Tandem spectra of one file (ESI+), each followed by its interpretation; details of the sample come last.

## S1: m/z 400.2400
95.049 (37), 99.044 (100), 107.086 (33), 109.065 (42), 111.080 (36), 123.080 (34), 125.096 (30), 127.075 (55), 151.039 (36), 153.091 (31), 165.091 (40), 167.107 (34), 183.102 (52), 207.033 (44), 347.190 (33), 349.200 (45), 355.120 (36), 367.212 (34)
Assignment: Small ions: 107.086 C8H11+. Elutes at 3.0 min.

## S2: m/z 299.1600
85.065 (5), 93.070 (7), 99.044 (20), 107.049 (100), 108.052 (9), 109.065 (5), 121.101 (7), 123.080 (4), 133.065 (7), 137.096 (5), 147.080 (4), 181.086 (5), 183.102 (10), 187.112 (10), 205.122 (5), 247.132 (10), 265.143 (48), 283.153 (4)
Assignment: Small ions: 93.070 C7H9+. Elutes at 3.1 min.

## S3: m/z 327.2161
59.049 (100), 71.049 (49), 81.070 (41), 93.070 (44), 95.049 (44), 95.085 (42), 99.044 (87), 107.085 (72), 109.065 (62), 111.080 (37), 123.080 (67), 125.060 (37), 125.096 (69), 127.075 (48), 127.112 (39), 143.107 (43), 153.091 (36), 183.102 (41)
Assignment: Likely formula C18H30O5 ([M+H]+, ion C18H31O5+). Confidence 0.82. Elutes at 3.0 min.
Peak formulas, by exact mass: 183.102 C10H15O3+; 143.107 C8H15O2+; 127.112 C8H15O+; 127.075 C7H11O2+; 125.060 C7H9O2+; 111.080 C7H11O+; 109.065 C7H9O+; 107.085 C8H11+; 99.044 C5H7O2+; 95.085 C7H11+; 95.049 C6H7O+; 93.070 C7H9+; 81.070 C6H9+; 71.049 C4H7O+; 59.049 C3H7O+

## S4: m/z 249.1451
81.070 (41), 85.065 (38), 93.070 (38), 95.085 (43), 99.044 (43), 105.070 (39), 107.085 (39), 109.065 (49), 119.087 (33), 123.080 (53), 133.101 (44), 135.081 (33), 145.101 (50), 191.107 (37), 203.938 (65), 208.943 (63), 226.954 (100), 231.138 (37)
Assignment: Small ions: 107.085 C8H11+, 95.085 C7H11+, 93.070 C7H9+, 81.070 C6H9+. Elutes at 3.1 min.

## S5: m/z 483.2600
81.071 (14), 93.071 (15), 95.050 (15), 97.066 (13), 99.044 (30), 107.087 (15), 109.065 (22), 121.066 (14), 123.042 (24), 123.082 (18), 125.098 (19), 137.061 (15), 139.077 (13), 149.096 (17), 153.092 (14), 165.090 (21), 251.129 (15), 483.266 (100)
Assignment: Small ions: 107.087 C8H11+, 97.066 C6H9O+, 95.050 C6H7O+, 93.071 C7H9+, 81.071 C6H9+. Elutes at 3.0 min.

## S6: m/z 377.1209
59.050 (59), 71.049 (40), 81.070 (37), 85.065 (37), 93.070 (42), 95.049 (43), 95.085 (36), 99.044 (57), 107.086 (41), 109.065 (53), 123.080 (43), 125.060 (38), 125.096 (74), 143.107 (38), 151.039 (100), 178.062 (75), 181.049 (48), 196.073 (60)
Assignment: Ion formula probably C19H21O8+. Another ion of the same compound would help confirm this. Confidence 0.54. Elutes at 3.0 min.
Peak formulas, by exact mass: 181.049 C9H9O4+; 151.039 C8H7O3+; 143.107 C8H15O2+; 125.060 C7H9O2+; 109.065 C7H9O+; 107.086 C8H11+; 99.044 C5H7O2+; 95.085 C7H11+; 95.049 C6H7O+; 93.070 C7H9+; 85.065 C5H9O+; 81.070 C6H9+; 71.049 C4H7O+; 59.050 C3H7O+

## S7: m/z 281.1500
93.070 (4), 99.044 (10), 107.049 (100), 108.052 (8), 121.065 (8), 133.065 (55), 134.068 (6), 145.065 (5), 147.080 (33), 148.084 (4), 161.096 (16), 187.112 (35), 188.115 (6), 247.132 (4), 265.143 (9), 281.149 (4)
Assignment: Ranked ion formulas (unconfirmed): C14H21N2O4+ 0.29. Elutes at 3.0 min.

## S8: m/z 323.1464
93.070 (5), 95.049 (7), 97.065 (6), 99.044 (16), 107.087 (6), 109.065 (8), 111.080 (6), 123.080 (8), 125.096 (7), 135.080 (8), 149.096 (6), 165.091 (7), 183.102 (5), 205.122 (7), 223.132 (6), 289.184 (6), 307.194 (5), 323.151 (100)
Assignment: Small ions: 107.087 C8H11+, 93.070 C7H9+. Ranked ion formulas (unconfirmed): C17H23O6+ 0.12. Elutes at 3.0 min.

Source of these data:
Organism: Homo sapiens
Acquired on: Q Exactive
Preparation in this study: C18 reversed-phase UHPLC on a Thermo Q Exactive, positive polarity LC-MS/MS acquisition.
Material: feces
Method: C18 RP-UHPLC, positive mode, Q Exactive
Project: ONR HumanStudy
Tags: Sleep
